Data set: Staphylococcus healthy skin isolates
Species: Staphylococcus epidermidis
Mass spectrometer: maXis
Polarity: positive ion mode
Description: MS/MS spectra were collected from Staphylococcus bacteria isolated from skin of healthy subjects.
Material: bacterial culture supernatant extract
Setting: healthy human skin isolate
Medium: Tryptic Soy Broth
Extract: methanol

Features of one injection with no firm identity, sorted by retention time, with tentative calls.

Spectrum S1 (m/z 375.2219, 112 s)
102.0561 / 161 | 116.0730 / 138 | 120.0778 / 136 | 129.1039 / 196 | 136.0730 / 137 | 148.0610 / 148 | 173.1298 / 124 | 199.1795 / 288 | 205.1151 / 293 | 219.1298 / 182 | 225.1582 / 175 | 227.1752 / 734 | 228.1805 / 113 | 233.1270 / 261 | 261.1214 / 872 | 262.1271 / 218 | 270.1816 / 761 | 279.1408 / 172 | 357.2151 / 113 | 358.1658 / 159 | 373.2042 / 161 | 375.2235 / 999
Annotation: Ion C16H31N4O6+, likely [M+H]+ of C16H30N4O6; structure open. Confidence 0.90.
Fragment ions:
  m/z 375.2235 C16H31N4O6+ precursor
  m/z 357.2151 C16H29N4O5+
  m/z 270.1816 C13H24N3O3+
  m/z 233.1270 C13H17N2O2+
  m/z 227.1752 C12H23N2O2+
  m/z 225.1582 C12H21N2O2+
  m/z 199.1795 C11H23N2O+
  m/z 173.1298 C8H17N2O2+
  m/z 148.0610 C5H10NO4+
  m/z 129.1039 C6H13N2O+
  m/z 102.0561 C4H8NO2+

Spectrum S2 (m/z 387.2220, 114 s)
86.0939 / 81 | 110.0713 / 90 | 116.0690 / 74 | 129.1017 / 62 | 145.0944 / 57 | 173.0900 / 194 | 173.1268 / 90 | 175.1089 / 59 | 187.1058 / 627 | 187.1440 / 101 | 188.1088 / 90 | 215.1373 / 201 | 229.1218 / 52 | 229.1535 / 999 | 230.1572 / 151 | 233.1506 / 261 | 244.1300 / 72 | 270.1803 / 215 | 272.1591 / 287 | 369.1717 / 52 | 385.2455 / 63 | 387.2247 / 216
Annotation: Ion C17H31N4O6+, likely [M+H]+ of C17H30N4O6; structure open. Confidence 0.84.
Fragment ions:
  m/z 387.2247 C17H31N4O6+ precursor
  m/z 272.1591 C12H22N3O4+
  m/z 270.1803 C13H24N3O3+
  m/z 229.1535 C11H21N2O3+
  m/z 229.1218 C15H17O2+
  m/z 215.1373 C10H19N2O3+
  m/z 187.1440 C9H19N2O2+
  m/z 187.1058 C8H15N2O3+
  m/z 175.1089 C7H15N2O3+
  m/z 173.1268 C8H17N2O2+
  m/z 173.0900 C7H13N2O3+
  m/z 129.1017 C6H13N2O+
  m/z 110.0713 C5H8N3+

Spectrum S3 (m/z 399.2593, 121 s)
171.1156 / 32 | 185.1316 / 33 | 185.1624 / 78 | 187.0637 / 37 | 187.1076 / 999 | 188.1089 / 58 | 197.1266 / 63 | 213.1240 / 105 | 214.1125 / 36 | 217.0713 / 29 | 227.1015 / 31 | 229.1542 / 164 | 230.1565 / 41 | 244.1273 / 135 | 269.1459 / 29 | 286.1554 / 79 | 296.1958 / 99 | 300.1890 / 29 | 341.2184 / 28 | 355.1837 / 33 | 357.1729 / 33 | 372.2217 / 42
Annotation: Ion C19H35N4O5+, likely [M+H]+ of C19H34N4O5; structure open. This scan alone may not settle the call. Confidence 0.73.
Fragment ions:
  m/z 296.1958 C15H26N3O3+
  m/z 286.1554 C16H20N3O2+
  m/z 244.1273 C10H18N3O4+
  m/z 229.1542 C11H21N2O3+
  m/z 213.1240 C10H17N2O3+
  m/z 197.1266 C10H17N2O2+
  m/z 187.1076 C8H15N2O3+
  m/z 185.1624 C10H21N2O+

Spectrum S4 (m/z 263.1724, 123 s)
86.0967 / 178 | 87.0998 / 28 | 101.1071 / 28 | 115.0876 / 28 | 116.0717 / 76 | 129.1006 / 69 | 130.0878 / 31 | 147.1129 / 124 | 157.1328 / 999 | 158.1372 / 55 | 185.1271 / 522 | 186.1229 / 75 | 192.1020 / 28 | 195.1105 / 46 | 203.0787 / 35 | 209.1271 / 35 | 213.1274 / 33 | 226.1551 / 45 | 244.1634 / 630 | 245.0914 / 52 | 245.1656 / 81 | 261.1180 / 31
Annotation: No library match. Formula: undetermined. Mass differences fit C6H6 to 185.1271. Low-mass fragments fit 116.0717 C5H10NO2+, 86.0967 C5H12N+.

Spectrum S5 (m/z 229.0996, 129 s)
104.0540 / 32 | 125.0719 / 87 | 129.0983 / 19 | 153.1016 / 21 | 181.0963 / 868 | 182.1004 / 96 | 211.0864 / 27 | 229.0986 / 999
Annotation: [M+H]+ of C10H16N2O2S; a weak lead is cyclo(methionylpropyl), CSCCC1NC(=O)C2CCCN2C1=O or something close to it. Confidence 0.57.
Possible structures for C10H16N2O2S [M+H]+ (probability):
  cyclo(methionylpropyl), CSCCC1NC(=O)C2CCCN2C1=O: 0.57
  something else: 0.43
Fragment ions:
  m/z 229.0986 C10H17N2O2S+ precursor
  m/z 181.0963 C9H13N2O2+
  m/z 125.0719 C6H9N2O+

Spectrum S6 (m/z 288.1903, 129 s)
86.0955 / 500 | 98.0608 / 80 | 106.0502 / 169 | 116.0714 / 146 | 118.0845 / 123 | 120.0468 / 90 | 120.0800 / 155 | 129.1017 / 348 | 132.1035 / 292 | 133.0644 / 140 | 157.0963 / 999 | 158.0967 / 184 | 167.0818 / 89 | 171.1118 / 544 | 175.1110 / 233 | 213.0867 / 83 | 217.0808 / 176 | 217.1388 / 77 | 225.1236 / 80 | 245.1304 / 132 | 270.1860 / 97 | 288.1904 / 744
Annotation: Ion C13H26N3O4+, likely [M+H]+ of C13H25N3O4; structure open. This scan alone may not settle the call. Confidence 0.91.
Fragment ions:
  m/z 288.1904 C13H26N3O4+ precursor
  m/z 225.1236 C11H17N2O3+
  m/z 175.1110 C12H15O+
  m/z 171.1118 C8H15N2O2+
  m/z 157.0963 C7H13N2O2+
  m/z 133.0644 C9H9O+
  m/z 132.1035 C6H14NO2+
  m/z 129.1017 C6H13N2O+
  m/z 120.0800 C8H10N+
  m/z 118.0845 C5H12NO2+
  m/z 116.0714 C5H10NO2+
  m/z 106.0502 C3H8NO3+
  m/z 98.0608 C5H8NO+
  m/z 86.0955 C5H12N+

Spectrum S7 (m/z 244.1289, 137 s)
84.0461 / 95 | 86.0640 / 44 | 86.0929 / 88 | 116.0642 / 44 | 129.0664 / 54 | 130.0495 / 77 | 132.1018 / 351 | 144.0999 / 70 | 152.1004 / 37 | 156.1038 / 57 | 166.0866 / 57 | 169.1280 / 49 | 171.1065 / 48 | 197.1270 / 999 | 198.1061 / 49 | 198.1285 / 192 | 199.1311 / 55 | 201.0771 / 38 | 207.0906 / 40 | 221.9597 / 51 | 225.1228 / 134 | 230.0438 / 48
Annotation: Ion formula C10H18N3O4+; adduct and structure open.

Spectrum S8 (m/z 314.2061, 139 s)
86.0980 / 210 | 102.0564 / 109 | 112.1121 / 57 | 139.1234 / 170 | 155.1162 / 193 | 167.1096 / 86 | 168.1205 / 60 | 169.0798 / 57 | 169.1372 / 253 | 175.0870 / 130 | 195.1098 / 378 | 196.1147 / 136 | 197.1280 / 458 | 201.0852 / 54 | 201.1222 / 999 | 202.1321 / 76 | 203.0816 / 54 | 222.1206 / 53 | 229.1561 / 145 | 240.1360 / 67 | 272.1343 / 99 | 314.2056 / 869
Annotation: Ion C15H28N3O4+, likely [M+H]+ of C15H27N3O4; structure open. Confidence 0.72.
Fragment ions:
  m/z 314.2056 C15H28N3O4+ precursor
  m/z 240.1360 C11H18N3O3+
  m/z 229.1561 C11H21N2O3+
  m/z 202.1321 C12H16N3+
  m/z 201.1222 C9H17N2O3+
  m/z 201.0852 C8H13N2O4+
  m/z 197.1280 C10H17N2O2+
  m/z 155.1162 C8H15N2O+
  m/z 139.1234 C8H15N2+
  m/z 112.1121 C7H14N+
  m/z 102.0564 C4H8NO2+
  m/z 86.0980 C5H12N+

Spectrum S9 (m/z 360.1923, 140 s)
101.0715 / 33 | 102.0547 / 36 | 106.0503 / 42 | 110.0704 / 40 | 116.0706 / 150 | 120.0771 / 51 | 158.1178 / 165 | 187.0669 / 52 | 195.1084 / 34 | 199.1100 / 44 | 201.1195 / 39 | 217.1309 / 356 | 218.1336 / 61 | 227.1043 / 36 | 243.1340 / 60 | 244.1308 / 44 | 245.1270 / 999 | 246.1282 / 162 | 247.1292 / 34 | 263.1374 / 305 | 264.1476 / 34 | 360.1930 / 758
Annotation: [M+H]+ of C19H25N3O4; a weak lead is Pro-Phe-Pro, O=C(NC(Cc1ccccc1)C(=O)N1CCCC1C(=O)O)C1CCCN1 or something close to it. Confidence 0.51.
Possible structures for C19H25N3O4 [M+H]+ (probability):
  Pro-Phe-Pro, O=C(NC(Cc1ccccc1)C(=O)N1CCCC1C(=O)O)C1CCCN1: 0.51
  Phe-Pro-Pro, NC(Cc1ccccc1)C(=O)N1CCCC1C(=O)N1CCCC1C(=O)O: 0.10
  something else: 0.39
Fragment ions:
  m/z 360.1930 C19H26N3O4+ precursor
  m/z 263.1374 C14H19N2O3+
  m/z 245.1270 C14H17N2O2+
  m/z 243.1340 C11H19N2O4+
  m/z 158.1178 C8H16NO2+
  m/z 120.0771 C3H10N3O2+
  m/z 116.0706 C5H10NO2+
  m/z 110.0704 C5H8N3+
  m/z 106.0503 C3H8NO3+

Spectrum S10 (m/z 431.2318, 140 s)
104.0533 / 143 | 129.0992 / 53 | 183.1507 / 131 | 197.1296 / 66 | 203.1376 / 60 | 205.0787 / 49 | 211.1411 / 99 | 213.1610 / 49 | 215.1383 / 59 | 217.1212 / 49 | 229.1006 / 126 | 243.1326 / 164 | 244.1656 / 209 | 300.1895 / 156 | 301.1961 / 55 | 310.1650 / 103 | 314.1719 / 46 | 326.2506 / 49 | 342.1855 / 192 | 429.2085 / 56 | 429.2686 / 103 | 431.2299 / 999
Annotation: Best ion formula, uncertain: C19H35N4O5S+. This scan alone may not settle the call. Confidence 0.73.
Possible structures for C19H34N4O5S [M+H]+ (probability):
  CCC(C)C(NC(=O)C(C)N)C(=O)N1CCCC1C(=O)NC(CCSC)C(=O)O: 0.07
  CSCCC(NC(=O)C1CCCN1C(=O)C(CC(C)C)NC(=O)C(C)N)C(=O)O: 0.03
  something else: 0.90
Fragment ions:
  m/z 431.2299 C19H35N4O5S+ precursor
  m/z 342.1855 C16H28N3O3S+
  m/z 301.1961 C15H29N2O2S+
  m/z 300.1895 C14H26N3O4+
  m/z 244.1656 C11H22N3O3+
  m/z 243.1326 C11H19N2O4+
  m/z 217.1212 C14H17O2+
  m/z 215.1383 C10H19N2O3+
  m/z 211.1411 C6H19N4O4+
  m/z 205.0787 C11H13N2S+
  m/z 203.1376 C9H19N2O3+
  m/z 197.1296 C10H17N2O2+
  m/z 183.1507 C10H19N2O+
  m/z 104.0533 C4H10NS+

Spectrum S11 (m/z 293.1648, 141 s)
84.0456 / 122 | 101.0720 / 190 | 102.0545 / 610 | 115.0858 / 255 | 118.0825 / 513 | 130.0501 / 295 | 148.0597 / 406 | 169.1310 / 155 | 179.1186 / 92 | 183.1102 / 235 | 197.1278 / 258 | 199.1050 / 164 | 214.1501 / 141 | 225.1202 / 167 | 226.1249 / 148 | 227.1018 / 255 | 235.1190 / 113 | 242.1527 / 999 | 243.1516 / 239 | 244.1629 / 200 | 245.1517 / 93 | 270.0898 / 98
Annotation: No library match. Formula: undetermined. Low-mass fragments fit 115.0858 C5H11N2O+, 102.0545 C4H8NO2+, 101.0720 C4H9N2O+, 84.0456 C4H6NO+.

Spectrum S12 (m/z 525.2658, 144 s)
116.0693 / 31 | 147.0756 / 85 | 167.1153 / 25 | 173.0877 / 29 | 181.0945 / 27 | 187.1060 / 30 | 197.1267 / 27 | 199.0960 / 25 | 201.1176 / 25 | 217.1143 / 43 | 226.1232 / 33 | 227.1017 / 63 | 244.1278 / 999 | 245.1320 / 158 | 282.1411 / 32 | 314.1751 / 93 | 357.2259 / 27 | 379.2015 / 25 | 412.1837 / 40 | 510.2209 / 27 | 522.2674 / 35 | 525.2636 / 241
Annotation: Ion C23H37N6O8+, likely [M+H]+ of C23H36N6O8; structure open. Class: Polypeptides. This scan alone may not settle the call. Confidence 0.84.
Fragment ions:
  m/z 525.2636 C23H37N6O8+ precursor
  m/z 314.1751 C19H24NO3+
  m/z 244.1278 C10H18N3O4+
  m/z 147.0756 C5H11N2O3+

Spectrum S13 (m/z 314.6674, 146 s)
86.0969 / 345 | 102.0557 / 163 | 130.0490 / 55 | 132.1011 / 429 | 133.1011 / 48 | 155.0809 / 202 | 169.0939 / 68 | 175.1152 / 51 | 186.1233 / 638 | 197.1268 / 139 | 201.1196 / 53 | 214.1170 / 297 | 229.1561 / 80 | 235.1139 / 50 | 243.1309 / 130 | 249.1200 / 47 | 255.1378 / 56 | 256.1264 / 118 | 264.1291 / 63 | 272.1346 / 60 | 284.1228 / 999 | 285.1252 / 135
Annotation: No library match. Formula: undetermined. Low-mass fragments fit 102.0557 C4H8NO2+, 86.0969 C5H12N+.

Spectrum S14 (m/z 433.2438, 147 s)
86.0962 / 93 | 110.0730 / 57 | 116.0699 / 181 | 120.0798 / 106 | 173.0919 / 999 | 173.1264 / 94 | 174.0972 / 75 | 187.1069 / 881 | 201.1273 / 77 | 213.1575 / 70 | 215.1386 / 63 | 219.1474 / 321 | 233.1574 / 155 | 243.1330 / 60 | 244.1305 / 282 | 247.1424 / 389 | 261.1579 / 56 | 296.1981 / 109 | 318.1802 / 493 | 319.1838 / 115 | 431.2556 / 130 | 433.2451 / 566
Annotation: [M+H]+ of C22H32N4O5; a weak lead is CC(NC(=O)C(NC(=O)C(N)Cc1ccccc1)C(C)C)C(=O)N1CCCC1C(=O)O or something close to it. Confidence 0.50.
Possible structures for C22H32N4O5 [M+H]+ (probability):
  CC(NC(=O)C(NC(=O)C(N)Cc1ccccc1)C(C)C)C(=O)N1CCCC1C(=O)O: 0.38
  something else: 0.62
Fragment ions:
  m/z 433.2451 C22H33N4O5+ precursor
  m/z 318.1802 C17H24N3O3+
  m/z 243.1330 C11H19N2O4+
  m/z 215.1386 C10H19N2O3+
  m/z 213.1575 C11H21N2O2+
  m/z 201.1273 C14H17O+
  m/z 187.1069 C8H15N2O3+
  m/z 173.1264 C8H17N2O2+
  m/z 173.0919 C7H13N2O3+
  m/z 120.0798 C8H10N+
  m/z 116.0699 C5H10NO2+
  m/z 86.0962 C5H12N+

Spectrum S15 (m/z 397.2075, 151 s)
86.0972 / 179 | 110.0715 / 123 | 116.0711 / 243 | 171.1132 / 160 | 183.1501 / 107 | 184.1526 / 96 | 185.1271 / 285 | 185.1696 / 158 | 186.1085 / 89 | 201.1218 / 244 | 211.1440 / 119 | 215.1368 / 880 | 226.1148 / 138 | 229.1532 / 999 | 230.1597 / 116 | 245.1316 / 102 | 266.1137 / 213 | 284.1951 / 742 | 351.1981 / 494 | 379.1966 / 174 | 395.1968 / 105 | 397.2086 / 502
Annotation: Ion C18H29N4O6+, likely [M+H]+ of C18H28N4O6; structure open. This scan alone may not settle the call. Confidence 0.76.
Fragment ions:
  m/z 397.2086 C18H29N4O6+ precursor
  m/z 379.1966 C18H27N4O5+
  m/z 351.1981 C17H27N4O4+
  m/z 284.1951 C14H26N3O3+
  m/z 266.1137 C12H16N3O4+
  m/z 229.1532 C11H21N2O3+
  m/z 215.1368 C10H19N2O3+
  m/z 211.1440 C11H19N2O2+
  m/z 201.1218 C9H17N2O3+
  m/z 185.1271 C9H17N2O2+
  m/z 183.1501 C10H19N2O+
  m/z 171.1132 C8H15N2O2+
  m/z 116.0711 C5H10NO2+
  m/z 110.0715 C5H8N3+
  m/z 86.0972 C5H12N+

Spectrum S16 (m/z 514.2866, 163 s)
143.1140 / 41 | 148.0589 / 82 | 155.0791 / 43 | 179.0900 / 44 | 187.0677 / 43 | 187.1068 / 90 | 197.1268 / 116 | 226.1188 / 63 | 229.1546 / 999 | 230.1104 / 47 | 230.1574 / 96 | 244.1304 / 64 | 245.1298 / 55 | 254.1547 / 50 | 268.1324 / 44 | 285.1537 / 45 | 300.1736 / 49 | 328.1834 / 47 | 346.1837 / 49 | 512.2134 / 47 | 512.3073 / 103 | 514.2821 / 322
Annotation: Ion C23H40N5O8+, likely [M+H]+ of C23H39N5O8; structure open. This scan alone may not settle the call. Confidence 0.89.
Fragment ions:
  m/z 514.2821 C23H40N5O8+ precursor
  m/z 346.1837 C16H28NO7+
  m/z 300.1736 C10H26N3O7+
  m/z 268.1324 C17H18NO2+
  m/z 254.1547 C17H20NO+
  m/z 229.1546 C11H21N2O3+
  m/z 226.1188 C10H16N3O3+
  m/z 187.1068 C8H15N2O3+
  m/z 179.0900 C7H15O5+

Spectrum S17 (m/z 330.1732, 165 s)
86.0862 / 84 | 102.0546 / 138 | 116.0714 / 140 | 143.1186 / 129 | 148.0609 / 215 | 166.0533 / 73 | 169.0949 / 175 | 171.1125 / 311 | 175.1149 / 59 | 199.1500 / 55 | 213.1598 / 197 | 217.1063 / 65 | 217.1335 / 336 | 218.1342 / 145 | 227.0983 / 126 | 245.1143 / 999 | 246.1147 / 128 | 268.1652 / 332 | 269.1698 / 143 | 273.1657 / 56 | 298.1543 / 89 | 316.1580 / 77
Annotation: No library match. Formula: undetermined. Low-mass fragments fit 116.0714 C5H10NO2+, 102.0546 C4H8NO2+.

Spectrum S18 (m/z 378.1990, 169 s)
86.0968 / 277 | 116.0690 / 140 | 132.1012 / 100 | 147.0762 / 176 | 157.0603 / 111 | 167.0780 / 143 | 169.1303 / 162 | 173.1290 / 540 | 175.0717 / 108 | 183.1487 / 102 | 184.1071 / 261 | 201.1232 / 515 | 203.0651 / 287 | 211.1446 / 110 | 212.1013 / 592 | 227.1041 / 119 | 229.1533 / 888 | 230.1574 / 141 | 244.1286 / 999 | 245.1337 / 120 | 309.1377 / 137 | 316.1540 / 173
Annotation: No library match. Formula: undetermined. Low-mass fragments fit 116.0690 C5H10NO2+, 86.0968 C5H12N+.

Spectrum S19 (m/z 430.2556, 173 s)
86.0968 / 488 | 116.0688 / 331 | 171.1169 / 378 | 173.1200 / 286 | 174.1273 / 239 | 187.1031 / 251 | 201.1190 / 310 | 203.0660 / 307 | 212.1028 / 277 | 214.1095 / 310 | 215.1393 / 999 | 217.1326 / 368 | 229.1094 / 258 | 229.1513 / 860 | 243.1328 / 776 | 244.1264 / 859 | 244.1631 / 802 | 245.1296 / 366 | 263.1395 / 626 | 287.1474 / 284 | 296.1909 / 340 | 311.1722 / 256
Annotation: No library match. Formula: undetermined. Low-mass fragments fit 116.0688 C5H10NO2+, 86.0968 C5H12N+.

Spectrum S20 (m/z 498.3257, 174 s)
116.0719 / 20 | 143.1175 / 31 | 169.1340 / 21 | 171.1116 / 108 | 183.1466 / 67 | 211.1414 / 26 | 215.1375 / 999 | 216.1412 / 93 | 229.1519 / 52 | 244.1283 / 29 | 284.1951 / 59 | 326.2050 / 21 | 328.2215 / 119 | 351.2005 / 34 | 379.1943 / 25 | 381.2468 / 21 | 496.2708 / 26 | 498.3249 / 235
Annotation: Ion C24H44N5O6+, likely [M+H]+ of C24H43N5O6; structure open. Confidence 0.85.
Fragment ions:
  m/z 498.3249 C24H44N5O6+ precursor
  m/z 229.1519 C11H21N2O3+
  m/z 215.1375 C10H19N2O3+
  m/z 171.1116 C8H15N2O2+

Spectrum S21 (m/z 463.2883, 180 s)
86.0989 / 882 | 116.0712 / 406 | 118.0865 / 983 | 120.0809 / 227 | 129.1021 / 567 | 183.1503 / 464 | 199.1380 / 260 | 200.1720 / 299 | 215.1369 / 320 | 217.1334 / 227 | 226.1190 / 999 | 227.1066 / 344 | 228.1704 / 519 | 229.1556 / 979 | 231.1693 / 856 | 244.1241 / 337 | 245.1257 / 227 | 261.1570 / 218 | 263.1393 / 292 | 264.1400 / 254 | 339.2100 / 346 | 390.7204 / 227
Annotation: Best ion formula, uncertain: C22H40N4NaO5+. This ion alone may not settle the call. Confidence 0.67.
Fragment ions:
  m/z 183.1503 C10H19N2O+
  m/z 129.1021 C6H13N2O+
  m/z 120.0809 C8H10N+
  m/z 118.0865 C5H12NO2+
  m/z 116.0712 C5H10NO2+

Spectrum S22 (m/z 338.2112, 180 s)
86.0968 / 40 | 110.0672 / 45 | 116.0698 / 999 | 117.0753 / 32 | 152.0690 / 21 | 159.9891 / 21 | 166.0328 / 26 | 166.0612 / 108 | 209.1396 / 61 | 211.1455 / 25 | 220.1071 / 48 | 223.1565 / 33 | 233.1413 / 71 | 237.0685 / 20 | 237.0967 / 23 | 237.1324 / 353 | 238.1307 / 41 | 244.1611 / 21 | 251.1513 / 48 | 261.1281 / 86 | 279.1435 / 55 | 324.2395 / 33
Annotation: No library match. Ranked ion formulas (unconfirmed): C19H32NO2S+ (68% of fragment height). Low-mass fragments fit 116.0698 C5H10NO2+.
